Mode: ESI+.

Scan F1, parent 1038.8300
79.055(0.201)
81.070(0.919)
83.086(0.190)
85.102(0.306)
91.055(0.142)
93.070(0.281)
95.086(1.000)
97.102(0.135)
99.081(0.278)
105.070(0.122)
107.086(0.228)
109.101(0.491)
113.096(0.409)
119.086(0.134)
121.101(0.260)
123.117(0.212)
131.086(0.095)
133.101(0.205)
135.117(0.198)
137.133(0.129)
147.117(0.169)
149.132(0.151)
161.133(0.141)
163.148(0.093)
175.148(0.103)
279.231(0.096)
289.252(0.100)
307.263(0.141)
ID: By mass alone: 163.148 C12H19+, 161.133 C12H17+, 149.132 C11H17+, 147.117 C11H15+, 137.133 C10H17+, 133.101 C10H13+, 131.086 C10H11+, 119.086 C9H11+, 113.096 C7H13O+, 109.101 C8H13+, 107.086 C8H11+, 105.070 C8H9+, 99.081 C6H11O+, 97.102 C7H13+, 95.086 C7H11+, 93.070 C7H9+, 91.055 C7H7+, 85.102 C6H13+, 83.086 C6H11+, 81.070 C6H9+, 79.055 C6H7+. Observed at 533 s.

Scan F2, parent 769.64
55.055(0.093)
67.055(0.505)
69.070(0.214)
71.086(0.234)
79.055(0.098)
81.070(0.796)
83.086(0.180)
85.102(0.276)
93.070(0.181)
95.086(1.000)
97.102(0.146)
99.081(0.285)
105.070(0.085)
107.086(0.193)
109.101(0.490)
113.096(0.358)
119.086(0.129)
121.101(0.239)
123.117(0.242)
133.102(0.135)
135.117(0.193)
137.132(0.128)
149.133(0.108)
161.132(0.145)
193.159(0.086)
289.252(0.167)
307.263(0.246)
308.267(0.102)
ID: By mass alone: 161.132 C12H17+, 149.133 C11H17+, 137.132 C10H17+, 133.102 C10H13+, 119.086 C9H11+, 113.096 C7H13O+, 109.101 C8H13+, 107.086 C8H11+, 105.070 C8H9+, 99.081 C6H11O+, 97.102 C7H13+, 95.086 C7H11+, 93.070 C7H9+, 85.102 C6H13+, 83.086 C6H11+, 81.070 C6H9+, 79.055 C6H7+, 71.086 C5H11+, 69.070 C5H9+, 67.055 C5H7+. Observed at 533 s.

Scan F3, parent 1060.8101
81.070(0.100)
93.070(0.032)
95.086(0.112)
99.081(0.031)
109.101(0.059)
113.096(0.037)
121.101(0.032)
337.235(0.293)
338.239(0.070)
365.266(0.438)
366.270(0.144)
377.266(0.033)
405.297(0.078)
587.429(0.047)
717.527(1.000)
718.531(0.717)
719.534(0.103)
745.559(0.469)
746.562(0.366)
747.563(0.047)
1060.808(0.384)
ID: By mass alone: 109.101 C8H13+, 95.086 C7H11+, 81.070 C6H9+. Observed at 533 s.

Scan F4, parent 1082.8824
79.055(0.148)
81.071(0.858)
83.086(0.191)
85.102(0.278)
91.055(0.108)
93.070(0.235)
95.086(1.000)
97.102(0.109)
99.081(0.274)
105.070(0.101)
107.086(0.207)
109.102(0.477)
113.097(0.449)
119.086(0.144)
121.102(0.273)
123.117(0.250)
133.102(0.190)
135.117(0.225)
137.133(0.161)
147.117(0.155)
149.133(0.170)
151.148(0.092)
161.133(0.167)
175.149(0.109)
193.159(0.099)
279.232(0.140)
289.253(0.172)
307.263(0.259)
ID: By mass alone: 161.133 C12H17+, 151.148 C11H19+, 149.133 C11H17+, 147.117 C11H15+, 137.133 C10H17+, 133.102 C10H13+, 119.086 C9H11+, 113.097 C7H13O+, 109.102 C8H13+, 107.086 C8H11+, 105.070 C8H9+, 99.081 C6H11O+, 97.102 C7H13+, 95.086 C7H11+, 93.070 C7H9+, 91.055 C7H7+, 85.102 C6H13+, 83.086 C6H11+, 81.071 C6H9+, 79.055 C6H7+. Observed at 534 s.

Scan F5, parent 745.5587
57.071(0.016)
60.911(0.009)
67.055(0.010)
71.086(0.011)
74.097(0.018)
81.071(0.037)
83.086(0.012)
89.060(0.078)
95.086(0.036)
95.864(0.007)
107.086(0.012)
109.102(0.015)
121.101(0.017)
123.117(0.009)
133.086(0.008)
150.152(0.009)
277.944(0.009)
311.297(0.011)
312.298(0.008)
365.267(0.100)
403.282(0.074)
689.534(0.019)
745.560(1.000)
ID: By mass alone: 133.086 C6H13O3+, 109.102 C8H13+, 107.086 C8H11+, 89.060 C4H9O2+, 83.086 C6H11+, 81.071 C6H9+, 74.097 C4H12N+, 67.055 C5H7+. Observed at 534 s.

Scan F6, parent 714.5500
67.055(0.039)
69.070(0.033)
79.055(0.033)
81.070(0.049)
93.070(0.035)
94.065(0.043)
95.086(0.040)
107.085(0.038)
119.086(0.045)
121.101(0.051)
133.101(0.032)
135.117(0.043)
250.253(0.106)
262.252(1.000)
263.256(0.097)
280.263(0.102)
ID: No annotation. Observed at 535 s.

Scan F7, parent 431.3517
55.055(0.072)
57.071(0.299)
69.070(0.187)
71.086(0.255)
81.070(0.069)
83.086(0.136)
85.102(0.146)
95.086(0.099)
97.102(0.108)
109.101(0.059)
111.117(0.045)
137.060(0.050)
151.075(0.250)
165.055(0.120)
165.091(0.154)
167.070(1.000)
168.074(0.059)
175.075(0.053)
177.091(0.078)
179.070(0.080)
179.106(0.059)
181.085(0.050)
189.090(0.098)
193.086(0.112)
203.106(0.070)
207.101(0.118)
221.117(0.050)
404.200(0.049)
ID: By mass alone: 109.101 C8H13+, 97.102 C7H13+, 95.086 C7H11+, 85.102 C6H13+, 83.086 C6H11+, 81.070 C6H9+, 71.086 C5H11+, 69.070 C5H9+. Observed at 535 s.

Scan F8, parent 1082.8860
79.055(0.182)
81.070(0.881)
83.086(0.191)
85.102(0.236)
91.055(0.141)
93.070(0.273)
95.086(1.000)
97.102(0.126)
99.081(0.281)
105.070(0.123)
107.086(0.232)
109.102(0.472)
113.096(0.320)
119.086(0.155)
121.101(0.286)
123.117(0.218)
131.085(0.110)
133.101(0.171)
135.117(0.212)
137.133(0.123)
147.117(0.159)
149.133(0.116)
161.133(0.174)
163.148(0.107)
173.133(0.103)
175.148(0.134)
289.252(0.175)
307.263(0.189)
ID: By mass alone: 173.133 C13H17+, 163.148 C12H19+, 161.133 C12H17+, 149.133 C11H17+, 147.117 C11H15+, 137.133 C10H17+, 133.101 C10H13+, 131.085 C10H11+, 119.086 C9H11+, 113.096 C7H13O+, 109.102 C8H13+, 107.086 C8H11+, 105.070 C8H9+, 99.081 C6H11O+, 97.102 C7H13+, 95.086 C7H11+, 93.070 C7H9+, 91.055 C7H7+, 85.102 C6H13+, 83.086 C6H11+, 81.070 C6H9+, 79.055 C6H7+. Observed at 537 s.

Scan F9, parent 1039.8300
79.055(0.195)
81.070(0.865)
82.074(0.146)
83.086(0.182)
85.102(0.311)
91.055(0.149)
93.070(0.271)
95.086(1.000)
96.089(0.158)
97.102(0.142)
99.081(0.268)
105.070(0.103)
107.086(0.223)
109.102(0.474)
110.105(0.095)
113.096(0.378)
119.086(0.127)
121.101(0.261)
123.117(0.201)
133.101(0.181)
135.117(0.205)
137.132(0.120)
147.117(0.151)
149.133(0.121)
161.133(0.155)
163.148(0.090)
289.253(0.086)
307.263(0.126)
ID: By mass alone: 163.148 C12H19+, 161.133 C12H17+, 149.133 C11H17+, 147.117 C11H15+, 137.132 C10H17+, 133.101 C10H13+, 119.086 C9H11+, 113.096 C7H13O+, 109.102 C8H13+, 107.086 C8H11+, 105.070 C8H9+, 99.081 C6H11O+, 97.102 C7H13+, 95.086 C7H11+, 93.070 C7H9+, 91.055 C7H7+, 85.102 C6H13+, 83.086 C6H11+, 81.070 C6H9+, 79.055 C6H7+. Observed at 537 s.

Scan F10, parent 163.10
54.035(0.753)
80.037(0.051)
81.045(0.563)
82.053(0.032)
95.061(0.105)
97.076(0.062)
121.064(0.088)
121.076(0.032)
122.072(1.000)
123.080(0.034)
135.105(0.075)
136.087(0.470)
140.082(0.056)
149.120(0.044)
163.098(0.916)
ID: By mass alone: 122.072 C6H8N3+, 95.061 C5H7N2+, 81.045 C4H5N2+. Observed at 537 s.

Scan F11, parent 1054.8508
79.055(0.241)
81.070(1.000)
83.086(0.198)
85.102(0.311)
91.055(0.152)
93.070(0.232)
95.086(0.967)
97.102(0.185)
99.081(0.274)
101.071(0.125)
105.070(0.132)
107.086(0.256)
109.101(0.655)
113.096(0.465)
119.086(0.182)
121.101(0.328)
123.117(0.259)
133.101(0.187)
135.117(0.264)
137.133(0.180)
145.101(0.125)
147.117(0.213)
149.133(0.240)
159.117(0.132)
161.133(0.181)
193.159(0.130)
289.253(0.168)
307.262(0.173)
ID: By mass alone: 161.133 C12H17+, 159.117 C12H15+, 149.133 C11H17+, 147.117 C11H15+, 145.101 C11H13+, 137.133 C10H17+, 133.101 C10H13+, 119.086 C9H11+, 113.096 C7H13O+, 109.101 C8H13+, 107.086 C8H11+, 105.070 C8H9+, 101.071 C4H9N2O+, 99.081 C6H11O+, 97.102 C7H13+, 95.086 C7H11+, 93.070 C7H9+, 91.055 C7H7+, 85.102 C6H13+, 83.086 C6H11+, 81.070 C6H9+, 79.055 C6H7+. Observed at 538 s.

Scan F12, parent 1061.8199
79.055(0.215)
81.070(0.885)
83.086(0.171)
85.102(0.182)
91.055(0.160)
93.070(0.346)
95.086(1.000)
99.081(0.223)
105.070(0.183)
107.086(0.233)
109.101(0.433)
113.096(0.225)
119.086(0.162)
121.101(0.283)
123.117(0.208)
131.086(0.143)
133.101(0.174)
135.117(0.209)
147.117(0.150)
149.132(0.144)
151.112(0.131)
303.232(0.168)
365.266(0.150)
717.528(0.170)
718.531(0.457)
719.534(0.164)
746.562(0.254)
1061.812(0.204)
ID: By mass alone: 151.112 C10H15O+, 149.132 C11H17+, 147.117 C11H15+, 133.101 C10H13+, 131.086 C10H11+, 119.086 C9H11+, 113.096 C7H13O+, 109.101 C8H13+, 107.086 C8H11+, 105.070 C8H9+, 99.081 C6H11O+, 95.086 C7H11+, 93.070 C7H9+, 91.055 C7H7+, 85.102 C6H13+, 83.086 C6H11+, 81.070 C6H9+, 79.055 C6H7+. Observed at 538 s.

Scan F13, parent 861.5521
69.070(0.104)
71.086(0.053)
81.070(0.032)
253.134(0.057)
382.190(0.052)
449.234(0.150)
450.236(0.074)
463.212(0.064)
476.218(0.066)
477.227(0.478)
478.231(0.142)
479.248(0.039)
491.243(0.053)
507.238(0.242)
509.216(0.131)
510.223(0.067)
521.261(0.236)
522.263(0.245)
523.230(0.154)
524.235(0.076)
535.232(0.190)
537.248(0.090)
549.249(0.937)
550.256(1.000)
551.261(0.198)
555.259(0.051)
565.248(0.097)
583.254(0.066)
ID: By mass alone: 71.086 C5H11+, 69.070 C5H9+. Observed at 539 s.

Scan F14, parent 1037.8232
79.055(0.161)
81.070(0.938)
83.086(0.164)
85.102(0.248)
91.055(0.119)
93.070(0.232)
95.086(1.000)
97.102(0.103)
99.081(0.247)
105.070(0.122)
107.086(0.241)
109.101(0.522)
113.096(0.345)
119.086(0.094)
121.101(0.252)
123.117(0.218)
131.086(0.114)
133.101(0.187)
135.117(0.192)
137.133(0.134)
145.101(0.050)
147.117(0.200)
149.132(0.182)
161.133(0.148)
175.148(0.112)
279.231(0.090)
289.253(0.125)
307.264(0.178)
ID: By mass alone: 161.133 C12H17+, 149.132 C11H17+, 147.117 C11H15+, 145.101 C11H13+, 137.133 C10H17+, 133.101 C10H13+, 131.086 C10H11+, 119.086 C9H11+, 113.096 C7H13O+, 109.101 C8H13+, 107.086 C8H11+, 105.070 C8H9+, 99.081 C6H11O+, 97.102 C7H13+, 95.086 C7H11+, 93.070 C7H9+, 91.055 C7H7+, 85.102 C6H13+, 83.086 C6H11+, 81.070 C6H9+, 79.055 C6H7+. Observed at 541 s.

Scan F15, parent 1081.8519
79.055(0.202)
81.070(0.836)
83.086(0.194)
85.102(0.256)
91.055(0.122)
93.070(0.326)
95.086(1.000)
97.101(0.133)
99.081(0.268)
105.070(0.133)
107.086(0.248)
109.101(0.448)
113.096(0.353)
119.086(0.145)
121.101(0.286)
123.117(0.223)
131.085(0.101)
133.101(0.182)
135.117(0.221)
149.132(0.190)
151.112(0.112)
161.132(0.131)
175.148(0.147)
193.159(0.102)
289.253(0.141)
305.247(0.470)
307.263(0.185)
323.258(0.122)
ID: By mass alone: 161.132 C12H17+, 151.112 C10H15O+, 149.132 C11H17+, 133.101 C10H13+, 131.085 C10H11+, 119.086 C9H11+, 113.096 C7H13O+, 109.101 C8H13+, 107.086 C8H11+, 105.070 C8H9+, 99.081 C6H11O+, 97.101 C7H13+, 95.086 C7H11+, 93.070 C7H9+, 91.055 C7H7+, 85.102 C6H13+, 83.086 C6H11+, 81.070 C6H9+, 79.055 C6H7+. Observed at 541 s.

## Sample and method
Source: Euphorbiaceae
Instrument: Q-Exactive Plus
Preparation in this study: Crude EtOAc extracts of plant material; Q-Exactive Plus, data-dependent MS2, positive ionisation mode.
Extract: ethyl acetate
Material: plant crude extract
Method: Q-Exactive Plus, ddMS2, positive mode
Setting: New Caledonia
Data set: New Caledonian Euphorbiaceae part1
